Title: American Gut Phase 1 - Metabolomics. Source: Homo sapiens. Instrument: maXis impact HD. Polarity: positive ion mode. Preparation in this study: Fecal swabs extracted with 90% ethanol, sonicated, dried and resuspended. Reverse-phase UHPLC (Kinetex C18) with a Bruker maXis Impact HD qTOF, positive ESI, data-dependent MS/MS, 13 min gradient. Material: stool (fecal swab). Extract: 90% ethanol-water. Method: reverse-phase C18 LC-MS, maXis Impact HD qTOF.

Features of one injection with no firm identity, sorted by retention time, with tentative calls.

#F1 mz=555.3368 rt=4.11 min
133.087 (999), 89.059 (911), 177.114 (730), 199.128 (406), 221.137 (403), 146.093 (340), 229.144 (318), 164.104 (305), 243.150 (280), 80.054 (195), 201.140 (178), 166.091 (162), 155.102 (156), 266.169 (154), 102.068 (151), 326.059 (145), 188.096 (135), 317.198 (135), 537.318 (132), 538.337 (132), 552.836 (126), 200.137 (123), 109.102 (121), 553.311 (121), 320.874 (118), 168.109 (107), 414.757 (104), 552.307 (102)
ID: Best ion formula, uncertain: C26H51O12+. This ion alone may not settle the call.

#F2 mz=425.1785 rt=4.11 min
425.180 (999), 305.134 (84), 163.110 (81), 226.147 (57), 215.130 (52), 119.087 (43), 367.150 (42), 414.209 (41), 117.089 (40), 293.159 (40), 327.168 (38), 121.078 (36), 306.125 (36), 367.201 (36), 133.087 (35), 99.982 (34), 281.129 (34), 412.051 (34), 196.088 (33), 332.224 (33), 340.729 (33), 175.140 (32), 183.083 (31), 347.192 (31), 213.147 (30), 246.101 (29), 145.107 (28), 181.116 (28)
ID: Best ion formula, uncertain: C19H30NaO9+. This scan alone may not settle the call.

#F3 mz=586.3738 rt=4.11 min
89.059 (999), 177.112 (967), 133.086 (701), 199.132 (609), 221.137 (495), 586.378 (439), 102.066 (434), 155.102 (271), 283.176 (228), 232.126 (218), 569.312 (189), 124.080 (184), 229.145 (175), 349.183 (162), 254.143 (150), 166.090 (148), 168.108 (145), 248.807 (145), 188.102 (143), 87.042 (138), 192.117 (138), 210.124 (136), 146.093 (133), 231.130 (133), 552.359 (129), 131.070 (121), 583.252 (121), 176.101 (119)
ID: Small ions: 131.070 C6H11O3+, 89.059 C4H9O2+.

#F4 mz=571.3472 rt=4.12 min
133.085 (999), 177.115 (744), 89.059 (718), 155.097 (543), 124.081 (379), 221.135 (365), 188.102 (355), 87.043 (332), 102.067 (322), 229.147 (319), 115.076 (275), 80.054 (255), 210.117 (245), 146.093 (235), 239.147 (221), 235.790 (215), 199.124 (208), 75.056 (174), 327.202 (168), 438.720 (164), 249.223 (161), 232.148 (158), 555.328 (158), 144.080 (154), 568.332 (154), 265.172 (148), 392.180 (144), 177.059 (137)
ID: Best ion formula, uncertain: C30H51O10+. This scan alone may not settle the call. Some main peaks are unassigned, so the spectrum may be mixed.

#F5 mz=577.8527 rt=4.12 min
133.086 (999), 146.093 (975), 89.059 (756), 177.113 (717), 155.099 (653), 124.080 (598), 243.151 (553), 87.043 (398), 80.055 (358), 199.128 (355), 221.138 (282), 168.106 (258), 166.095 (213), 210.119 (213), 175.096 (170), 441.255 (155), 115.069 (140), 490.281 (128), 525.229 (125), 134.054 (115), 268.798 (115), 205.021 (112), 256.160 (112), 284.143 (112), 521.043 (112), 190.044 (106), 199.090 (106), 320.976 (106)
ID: Small ions: 89.059 C4H9O2+, 87.043 C4H7O2+.

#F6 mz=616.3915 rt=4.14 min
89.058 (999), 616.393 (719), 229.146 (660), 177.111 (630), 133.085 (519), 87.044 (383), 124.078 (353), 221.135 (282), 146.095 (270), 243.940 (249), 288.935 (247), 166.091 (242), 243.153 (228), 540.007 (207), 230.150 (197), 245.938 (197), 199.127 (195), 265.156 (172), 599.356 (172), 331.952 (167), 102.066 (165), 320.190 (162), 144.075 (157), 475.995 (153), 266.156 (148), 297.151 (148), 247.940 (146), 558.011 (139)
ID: Ion formula C28H58NO13+; adduct and structure open. This scan alone may not settle the call.

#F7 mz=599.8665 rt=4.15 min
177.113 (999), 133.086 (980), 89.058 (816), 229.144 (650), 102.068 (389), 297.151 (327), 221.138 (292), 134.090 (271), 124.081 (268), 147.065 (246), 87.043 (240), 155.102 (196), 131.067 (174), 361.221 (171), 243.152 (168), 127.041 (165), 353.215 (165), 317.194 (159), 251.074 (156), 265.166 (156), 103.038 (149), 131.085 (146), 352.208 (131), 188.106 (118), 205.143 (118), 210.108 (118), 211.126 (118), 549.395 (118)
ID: Small ions: 131.085 C10H11+, 103.038 C4H7O3+.

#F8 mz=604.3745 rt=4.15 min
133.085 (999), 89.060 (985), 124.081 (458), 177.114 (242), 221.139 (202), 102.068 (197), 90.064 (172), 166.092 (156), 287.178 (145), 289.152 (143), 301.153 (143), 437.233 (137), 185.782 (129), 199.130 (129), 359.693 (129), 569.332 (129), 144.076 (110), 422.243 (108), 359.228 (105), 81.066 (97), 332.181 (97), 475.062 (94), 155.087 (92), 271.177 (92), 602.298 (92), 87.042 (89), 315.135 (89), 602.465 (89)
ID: Small ions: 144.076 C5H10N3O2+, 89.060 C4H9O2+.

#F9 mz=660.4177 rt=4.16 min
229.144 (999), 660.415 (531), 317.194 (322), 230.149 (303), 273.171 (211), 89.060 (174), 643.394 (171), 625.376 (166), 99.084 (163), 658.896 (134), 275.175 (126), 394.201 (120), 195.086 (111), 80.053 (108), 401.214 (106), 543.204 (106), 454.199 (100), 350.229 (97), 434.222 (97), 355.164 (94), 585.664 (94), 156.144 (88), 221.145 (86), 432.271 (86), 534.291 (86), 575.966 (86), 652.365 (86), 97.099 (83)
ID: Ion formula C30H62NO14+; adduct and structure open. This scan alone may not settle the call. (p = 0.94).
Annotated peaks: 660.415 C30H62NO14+ (precursor) | 625.376 C30H57O13+ (loss of H2O + NH3) | 434.222 C16H36NO12+ | 317.194 C16H29O6+ | 273.171 C17H23NO2+• | 229.144 C12H21O4+ | 195.086 C7H15O6+ | 89.060 C4H9O2+

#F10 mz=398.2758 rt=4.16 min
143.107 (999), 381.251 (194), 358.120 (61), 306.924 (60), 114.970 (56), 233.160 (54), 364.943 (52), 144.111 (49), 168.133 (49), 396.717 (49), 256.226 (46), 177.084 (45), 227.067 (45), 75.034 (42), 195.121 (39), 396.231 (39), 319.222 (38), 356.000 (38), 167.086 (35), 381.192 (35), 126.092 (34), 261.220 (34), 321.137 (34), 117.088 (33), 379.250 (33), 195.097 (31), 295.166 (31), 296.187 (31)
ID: Best ion formula, uncertain: C18H40NO8+. This scan alone may not settle the call. (p = 0.78).
Annotated peaks: 256.226 C15H30NO2+ | 143.107 C8H15O2+
Structure candidates for C18H36O8 [M+NH4]+, most likely first: CC(=O)CCCCOCCOCCOCCOCCOCCOCCO (0.07) | CCCCCC(=O)OCCOCCOCCOCCOCCOCCO (0.03) | something else (0.90)

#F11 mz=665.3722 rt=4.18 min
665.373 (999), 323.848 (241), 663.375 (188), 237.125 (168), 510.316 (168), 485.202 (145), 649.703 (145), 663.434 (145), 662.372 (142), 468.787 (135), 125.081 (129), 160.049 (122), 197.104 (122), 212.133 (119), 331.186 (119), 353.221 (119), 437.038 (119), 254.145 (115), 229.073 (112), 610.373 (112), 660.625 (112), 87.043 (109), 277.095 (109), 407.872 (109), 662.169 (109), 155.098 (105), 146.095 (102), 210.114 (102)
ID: Best ion formula, uncertain: C30H58NaO14+. This ion alone may not settle the call. Some main peaks are unassigned, so the spectrum may be mixed.

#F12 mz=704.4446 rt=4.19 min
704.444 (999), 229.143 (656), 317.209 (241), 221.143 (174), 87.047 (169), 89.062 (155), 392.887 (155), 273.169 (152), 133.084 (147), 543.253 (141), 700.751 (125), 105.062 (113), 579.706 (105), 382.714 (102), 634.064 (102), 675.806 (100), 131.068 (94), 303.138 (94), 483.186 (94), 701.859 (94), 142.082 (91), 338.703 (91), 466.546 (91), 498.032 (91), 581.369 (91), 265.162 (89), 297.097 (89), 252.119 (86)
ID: Best ion formula, uncertain: C32H66NO15+. This scan alone may not settle the call.

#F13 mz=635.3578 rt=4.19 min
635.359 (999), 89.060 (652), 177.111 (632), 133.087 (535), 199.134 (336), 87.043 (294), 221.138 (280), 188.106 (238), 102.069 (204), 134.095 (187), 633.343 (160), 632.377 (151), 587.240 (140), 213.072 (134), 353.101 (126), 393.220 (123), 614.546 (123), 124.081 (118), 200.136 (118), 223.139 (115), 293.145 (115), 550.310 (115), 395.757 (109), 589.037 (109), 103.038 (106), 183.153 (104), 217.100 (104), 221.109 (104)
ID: Best ion formula, uncertain: C29H56NaO13+. This ion alone may not settle the call.

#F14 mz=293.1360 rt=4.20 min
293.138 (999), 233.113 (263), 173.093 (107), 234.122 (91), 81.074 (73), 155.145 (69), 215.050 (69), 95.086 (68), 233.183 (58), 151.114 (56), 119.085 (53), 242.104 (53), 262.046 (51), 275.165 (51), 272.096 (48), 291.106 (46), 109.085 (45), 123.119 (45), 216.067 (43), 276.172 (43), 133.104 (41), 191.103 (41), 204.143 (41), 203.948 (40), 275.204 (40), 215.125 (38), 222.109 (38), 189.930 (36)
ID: Losses from the precursor: C2H4O2 to 233.113. Small ions: 119.085 C9H11+, 95.086 C7H11+.

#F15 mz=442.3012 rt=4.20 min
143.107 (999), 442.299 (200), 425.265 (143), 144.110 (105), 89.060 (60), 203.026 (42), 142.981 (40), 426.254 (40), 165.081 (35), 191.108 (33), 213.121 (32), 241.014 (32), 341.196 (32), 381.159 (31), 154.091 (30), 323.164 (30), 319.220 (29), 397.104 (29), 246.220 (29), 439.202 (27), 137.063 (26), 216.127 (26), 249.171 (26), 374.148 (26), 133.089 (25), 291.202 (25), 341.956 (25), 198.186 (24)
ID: Likely CCCCCC(=O)OCCOCCOCCOCCOCCOCCOCCO (C20H40O9, [M+NH4]+). Class: Fatty Acyls. This scan alone may not settle the call. (p = 0.70).
Annotated peaks: 442.299 C20H44NO9+ (precursor) | 143.107 C8H15O2+ from *CCOC(=O)CCCCC | 142.981 CH3O8+ | 89.060 C4H9O2+ from *CCOCCO
Structure candidates for C20H40O9 [M+NH4]+, most likely first: CCCCCC(=O)OCCOCCOCCOCCOCCOCCOCCO (0.70) | something else (0.30)

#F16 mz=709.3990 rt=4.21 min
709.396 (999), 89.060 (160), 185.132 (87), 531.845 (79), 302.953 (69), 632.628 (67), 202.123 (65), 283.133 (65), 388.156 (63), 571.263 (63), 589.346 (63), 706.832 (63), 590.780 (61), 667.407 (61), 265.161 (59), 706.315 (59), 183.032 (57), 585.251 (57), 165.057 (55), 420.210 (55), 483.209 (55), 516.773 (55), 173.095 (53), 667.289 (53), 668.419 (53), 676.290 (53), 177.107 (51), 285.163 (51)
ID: Best ion formula, uncertain: C32H62NaO15+. This ion alone may not settle the call.

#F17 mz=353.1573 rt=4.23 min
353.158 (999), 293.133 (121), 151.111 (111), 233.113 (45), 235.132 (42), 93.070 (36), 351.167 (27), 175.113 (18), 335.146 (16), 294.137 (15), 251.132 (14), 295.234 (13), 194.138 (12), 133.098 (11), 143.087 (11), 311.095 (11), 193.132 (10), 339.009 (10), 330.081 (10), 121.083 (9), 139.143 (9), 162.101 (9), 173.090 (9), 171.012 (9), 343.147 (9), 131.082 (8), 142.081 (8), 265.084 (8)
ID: Best ion formula, uncertain: C16H26NaO7+. (p = 0.84).
Annotated peaks: 353.158 C16H26NaO7+ (precursor) | 335.146 C16H24NaO6+ (loss of H2O) | 235.132 C14H19O3+ | 233.113 C12H18NaO3+ | 151.111 C10H15O+ | 93.070 C7H9+

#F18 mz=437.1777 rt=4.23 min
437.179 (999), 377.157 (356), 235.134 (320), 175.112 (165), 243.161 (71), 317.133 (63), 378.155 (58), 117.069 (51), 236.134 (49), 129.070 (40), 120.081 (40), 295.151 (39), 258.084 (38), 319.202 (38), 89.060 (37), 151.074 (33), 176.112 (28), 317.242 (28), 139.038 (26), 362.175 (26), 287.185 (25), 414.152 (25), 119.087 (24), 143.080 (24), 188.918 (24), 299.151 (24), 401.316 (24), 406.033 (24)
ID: Losses from the precursor: C2H4O2 to 377.157. Small ions: 129.070 C10H9+, 120.081 C8H10N+, 117.069 C9H9+, 89.060 C4H9O2+.

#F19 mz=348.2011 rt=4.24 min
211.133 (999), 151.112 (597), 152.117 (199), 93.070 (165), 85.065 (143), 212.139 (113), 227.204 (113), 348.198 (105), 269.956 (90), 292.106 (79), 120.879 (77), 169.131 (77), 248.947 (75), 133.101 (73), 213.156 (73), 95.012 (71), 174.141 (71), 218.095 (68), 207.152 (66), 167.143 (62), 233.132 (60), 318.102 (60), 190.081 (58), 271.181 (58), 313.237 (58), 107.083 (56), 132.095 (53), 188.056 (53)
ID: Best ion formula, uncertain: C16H30NO7+. (p = 0.69).
Annotated peaks: 348.198 C16H30NO7+ (precursor) | 211.133 C12H19O3+ | 167.143 C11H19O+ | 151.112 C10H15O+ | 95.012 C5H3O2+ | 93.070 C7H9+ | 85.065 C5H9O+
Structure candidates for C16H26O7 [M+NH4]+, most likely first: Picrocrocin, CC1=C(C=O)C(C)(C)CC(OC2OC(CO)C(O)C(O)C2O)C1 (0.10) | p-Mentha-1,8-diene-6,7-diol 7-glucoside, C=C(C)C1CC=C(COC2OC(CO)C(O)C(O)C2O)C(O)C1 (0.06) | something else (0.84)
